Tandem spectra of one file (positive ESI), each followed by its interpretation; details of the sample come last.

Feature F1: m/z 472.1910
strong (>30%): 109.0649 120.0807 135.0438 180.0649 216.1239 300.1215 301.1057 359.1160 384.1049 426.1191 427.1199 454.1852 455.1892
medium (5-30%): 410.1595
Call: Low-mass fragments fit 120.0807 C8H10N+, 109.0649 C7H9O+. Commonly read as 120.0807 (phenylalanine immonium), though other structures fit. Formula: undetermined. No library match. It comes off at 3.5 min.

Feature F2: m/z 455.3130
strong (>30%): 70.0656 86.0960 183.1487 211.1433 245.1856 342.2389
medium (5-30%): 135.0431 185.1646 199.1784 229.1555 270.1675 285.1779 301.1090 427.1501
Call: Low-mass fragments fit 86.0960 C5H12N+, 70.0656 C4H8N+. Commonly read as 86.0960 (leucine or isoleucine immonium), 70.0656 (proline immonium), though other structures fit. Formula: undetermined. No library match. It comes off at 3.6 min.

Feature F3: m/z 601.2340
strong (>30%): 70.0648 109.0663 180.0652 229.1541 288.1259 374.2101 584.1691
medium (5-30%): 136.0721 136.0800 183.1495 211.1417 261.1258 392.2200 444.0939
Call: Low-mass fragments fit 70.0648 C4H8N+. Commonly read as 70.0648 (proline immonium), though other structures fit. Formula: undetermined. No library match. It comes off at 3.6 min.

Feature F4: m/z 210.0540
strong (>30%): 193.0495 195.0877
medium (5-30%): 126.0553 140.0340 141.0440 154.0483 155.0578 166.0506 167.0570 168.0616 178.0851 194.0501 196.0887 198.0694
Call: Formula: undetermined. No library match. It comes off at 3.6 min.

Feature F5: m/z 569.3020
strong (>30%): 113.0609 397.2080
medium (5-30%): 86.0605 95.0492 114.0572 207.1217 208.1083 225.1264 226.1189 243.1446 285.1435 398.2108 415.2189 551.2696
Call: Low-mass fragments fit 95.0492 C6H7O+, 86.0605 C4H8NO+. Formula: undetermined. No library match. It comes off at 3.6 min.

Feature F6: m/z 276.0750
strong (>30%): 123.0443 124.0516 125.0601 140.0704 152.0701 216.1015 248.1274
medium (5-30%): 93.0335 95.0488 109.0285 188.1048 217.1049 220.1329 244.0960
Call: Low-mass fragments fit 125.0601 C7H9O2+, 123.0443 C7H7O2+, 109.0285 C6H5O2+. Formula: undetermined. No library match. It comes off at 3.6 min.

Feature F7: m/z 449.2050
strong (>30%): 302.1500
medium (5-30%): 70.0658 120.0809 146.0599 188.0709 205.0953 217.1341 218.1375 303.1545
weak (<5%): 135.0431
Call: Low-mass fragments fit 120.0809 C8H10N+, 70.0658 C4H8N+. Commonly read as 120.0809 (phenylalanine immonium), 70.0658 (proline immonium), though other structures fit. Formula: undetermined. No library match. It comes off at 3.6 min.

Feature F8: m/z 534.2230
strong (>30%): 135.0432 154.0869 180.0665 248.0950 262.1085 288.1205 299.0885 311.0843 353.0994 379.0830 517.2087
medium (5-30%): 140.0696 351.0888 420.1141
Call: Low-mass fragments fit 154.0869 C8H12NO2+. Formula: undetermined. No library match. It comes off at 3.6 min.

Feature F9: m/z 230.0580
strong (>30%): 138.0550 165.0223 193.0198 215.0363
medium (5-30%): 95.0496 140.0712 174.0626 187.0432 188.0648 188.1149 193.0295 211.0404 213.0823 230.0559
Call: Low-mass fragments fit 140.0712 C7H10NO2+, 95.0496 C6H7O+. Formula: undetermined. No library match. It comes off at 3.6 min.

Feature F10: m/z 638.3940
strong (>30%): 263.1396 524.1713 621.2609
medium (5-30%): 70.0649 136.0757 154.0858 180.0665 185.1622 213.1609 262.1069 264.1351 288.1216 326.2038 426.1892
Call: Low-mass fragments fit 70.0649 C4H8N+. Commonly read as 70.0649 (proline immonium), though other structures fit. Formula: undetermined. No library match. It comes off at 3.6 min.

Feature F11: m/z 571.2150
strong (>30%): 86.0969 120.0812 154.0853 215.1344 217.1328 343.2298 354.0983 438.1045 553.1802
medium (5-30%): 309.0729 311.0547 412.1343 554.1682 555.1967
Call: Low-mass fragments fit 120.0812 C8H10N+, 86.0969 C5H12N+. Commonly read as 120.0812 (phenylalanine immonium), 86.0969 (leucine or isoleucine immonium), though other structures fit. Formula: undetermined. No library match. It comes off at 3.7 min.

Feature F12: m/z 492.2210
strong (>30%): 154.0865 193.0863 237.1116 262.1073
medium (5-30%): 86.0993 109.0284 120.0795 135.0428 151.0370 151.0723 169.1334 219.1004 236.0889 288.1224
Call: Low-mass fragments fit 154.0865 C8H12NO2+. Formula: undetermined. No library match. It comes off at 3.7 min.

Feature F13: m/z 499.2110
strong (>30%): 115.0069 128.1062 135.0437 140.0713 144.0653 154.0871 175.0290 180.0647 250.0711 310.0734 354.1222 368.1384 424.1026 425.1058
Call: Low-mass fragments fit 154.0871 C8H12NO2+, 144.0653 C6H10NO3+, 140.0713 C7H10NO2+. Formula: undetermined. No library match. It comes off at 3.7 min.

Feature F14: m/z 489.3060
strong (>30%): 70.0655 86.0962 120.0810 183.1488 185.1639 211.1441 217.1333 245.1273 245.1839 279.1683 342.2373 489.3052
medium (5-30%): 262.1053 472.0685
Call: Low-mass fragments fit 120.0810 C8H10N+, 86.0962 C5H12N+, 70.0655 C4H8N+. Commonly read as 120.0810 (phenylalanine immonium), 86.0962 (leucine or isoleucine immonium), 70.0655 (proline immonium), though other structures fit. Formula: undetermined. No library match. It comes off at 3.7 min.

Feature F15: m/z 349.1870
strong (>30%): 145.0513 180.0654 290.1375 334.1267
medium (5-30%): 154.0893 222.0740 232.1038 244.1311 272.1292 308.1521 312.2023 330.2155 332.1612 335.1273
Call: Neutral losses: NH3 to 332.1612. Low-mass fragments fit 145.0513 C7H5N4+. Formula: undetermined. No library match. It comes off at 3.7 min.

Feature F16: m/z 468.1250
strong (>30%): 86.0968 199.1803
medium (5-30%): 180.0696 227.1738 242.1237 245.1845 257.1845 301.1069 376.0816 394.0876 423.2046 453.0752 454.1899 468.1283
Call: Low-mass fragments fit 86.0968 C5H12N+. Commonly read as 86.0968 (leucine or isoleucine immonium), though other structures fit. Formula: undetermined. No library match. It comes off at 3.7 min.

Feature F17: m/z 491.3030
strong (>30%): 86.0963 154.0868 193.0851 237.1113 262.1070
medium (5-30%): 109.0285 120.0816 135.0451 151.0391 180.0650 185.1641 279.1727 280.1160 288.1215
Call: Low-mass fragments fit 154.0868 C8H12NO2+, 120.0816 C8H10N+, 109.0285 C6H5O2+, 86.0963 C5H12N+. Commonly read as 120.0816 (phenylalanine immonium), 86.0963 (leucine or isoleucine immonium), though other structures fit. Formula: undetermined. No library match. It comes off at 3.7 min.

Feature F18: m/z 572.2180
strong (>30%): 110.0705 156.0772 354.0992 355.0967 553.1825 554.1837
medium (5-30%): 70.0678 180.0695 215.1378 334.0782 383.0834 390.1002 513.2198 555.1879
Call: Low-mass fragments fit 156.0772 C6H10N3O2+. Formula: undetermined. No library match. It comes off at 3.7 min.

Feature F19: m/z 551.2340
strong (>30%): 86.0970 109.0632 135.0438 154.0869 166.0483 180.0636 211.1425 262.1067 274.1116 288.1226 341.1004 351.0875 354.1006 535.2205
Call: Low-mass fragments fit 154.0869 C8H12NO2+, 86.0970 C5H12N+. Commonly read as 86.0970 (leucine or isoleucine immonium), though other structures fit. Formula: undetermined. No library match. It comes off at 3.8 min.

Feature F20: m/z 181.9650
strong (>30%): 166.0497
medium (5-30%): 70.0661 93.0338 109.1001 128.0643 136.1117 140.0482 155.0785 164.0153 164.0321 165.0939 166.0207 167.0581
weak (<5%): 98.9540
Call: Formula: undetermined. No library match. It comes off at 3.8 min.

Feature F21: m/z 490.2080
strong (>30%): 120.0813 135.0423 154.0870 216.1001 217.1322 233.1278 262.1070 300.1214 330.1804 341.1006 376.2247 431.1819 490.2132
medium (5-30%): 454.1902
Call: Low-mass fragments fit 154.0870 C8H12NO2+, 120.0813 C8H10N+. Commonly read as 120.0813 (phenylalanine immonium), though other structures fit. Formula: undetermined. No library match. It comes off at 3.8 min.

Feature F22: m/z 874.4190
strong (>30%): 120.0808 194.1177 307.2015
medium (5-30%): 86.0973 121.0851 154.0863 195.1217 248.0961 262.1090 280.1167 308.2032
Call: Low-mass fragments fit 120.0808 C8H10N+, 86.0973 C5H12N+. Commonly read as 120.0808 (phenylalanine immonium), though other structures fit. Formula: undetermined. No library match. It comes off at 3.8 min.

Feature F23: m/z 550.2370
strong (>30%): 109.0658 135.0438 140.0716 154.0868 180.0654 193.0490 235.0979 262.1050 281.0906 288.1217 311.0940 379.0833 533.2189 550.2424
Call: Low-mass fragments fit 154.0868 C8H12NO2+, 140.0716 C7H10NO2+, 109.0658 C7H9O+. Formula: undetermined. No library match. It comes off at 3.8 min.

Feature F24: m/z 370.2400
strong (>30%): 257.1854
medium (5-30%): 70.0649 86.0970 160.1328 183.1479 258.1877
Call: Low-mass fragments fit 86.0970 C5H12N+, 70.0649 C4H8N+. Commonly read as 70.0649 (proline immonium), though other structures fit. Formula: undetermined. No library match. It comes off at 3.8 min.

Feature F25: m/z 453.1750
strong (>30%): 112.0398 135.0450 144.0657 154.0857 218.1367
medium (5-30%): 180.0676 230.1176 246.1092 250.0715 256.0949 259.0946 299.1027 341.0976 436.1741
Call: Low-mass fragments fit 144.0657 C6H10NO3+, 112.0398 C5H6NO2+. Formula: undetermined. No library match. It comes off at 3.8 min.

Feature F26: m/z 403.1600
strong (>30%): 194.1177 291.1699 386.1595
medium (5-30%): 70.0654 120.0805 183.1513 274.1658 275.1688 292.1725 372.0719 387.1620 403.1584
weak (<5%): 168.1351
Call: Low-mass fragments fit 120.0805 C8H10N+, 70.0654 C4H8N+. Commonly read as 120.0805 (phenylalanine immonium), 70.0654 (proline immonium), though other structures fit. Formula: undetermined. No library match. It comes off at 3.9 min.

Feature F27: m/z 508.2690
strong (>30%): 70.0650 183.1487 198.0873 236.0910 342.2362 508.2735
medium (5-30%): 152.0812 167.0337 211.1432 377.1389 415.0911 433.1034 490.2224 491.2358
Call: Low-mass fragments fit 70.0650 C4H8N+. Commonly read as 70.0650 (proline immonium), though other structures fit. Formula: undetermined. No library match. It comes off at 3.9 min.

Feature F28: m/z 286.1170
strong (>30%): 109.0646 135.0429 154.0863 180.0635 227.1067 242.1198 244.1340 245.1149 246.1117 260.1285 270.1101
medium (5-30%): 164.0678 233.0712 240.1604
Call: Formula: undetermined. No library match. It comes off at 3.9 min.

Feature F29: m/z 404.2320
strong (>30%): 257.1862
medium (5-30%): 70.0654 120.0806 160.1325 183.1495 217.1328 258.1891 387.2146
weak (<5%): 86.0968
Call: Low-mass fragments fit 120.0806 C8H10N+, 70.0654 C4H8N+. Commonly read as 120.0806 (phenylalanine immonium), 70.0654 (proline immonium), though other structures fit. Formula: undetermined. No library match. It comes off at 3.9 min.

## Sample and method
Source: Lecanicillium psalliotae
MS platform: Xevo TQ MS
Medium: brown rice
Strain: H35
Data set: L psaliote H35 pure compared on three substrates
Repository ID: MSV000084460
